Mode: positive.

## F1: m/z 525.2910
95.0862 = 27 (C7H11+)
109.1008 = 58 (C8H13+)
123.1170 = 53 (C9H15+)
127.0398 = 36 (C6H7O3+)
135.1167 = 65 (C10H15+)
149.1328 = 48 (C11H17+)
205.1956 = 98 (C15H25+)
223.2059 = 100 (C15H27O+)
241.2159 = 57 (C15H29O2+)
259.2275 = 50 (C15H31O3+)
Which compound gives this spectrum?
Ion formula probably C24H45O12+. Confidence 0.53. RT 4.2 min.

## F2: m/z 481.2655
95.0853 = 31 (C7H11+)
109.1014 = 47 (C8H13+)
123.1166 = 45 (C9H15+)
127.0397 = 51 (C6H7O3+)
137.1331 = 22 (C10H17+)
145.0490 = 26 (C6H9O4+)
153.1291 = 16
179.1798 = 45 (C13H23+)
195.1744 = 16 (C13H23O+)
197.1914 = 100
Identity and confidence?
The ion is C22H41O11+. Confidence 0.96. RT 4.2 min.

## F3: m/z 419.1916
81.0700 = 3
93.0700 = 3
107.0852 = 4
127.0387 = 4
135.1167 = 24 (C10H15+)
136.1205 = 3
153.1277 = 100 (C10H17O+)
154.1311 = 12
What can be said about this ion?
Ion formula probably C19H31O10+. Confidence 0.75. RT 4.3 min.

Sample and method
Source given for the study: food metagenome
MS platform: maXis
Method: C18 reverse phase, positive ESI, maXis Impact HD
Material: food
Extract: ethanol-water
Title: GFOP - Food - Plate1-26;28
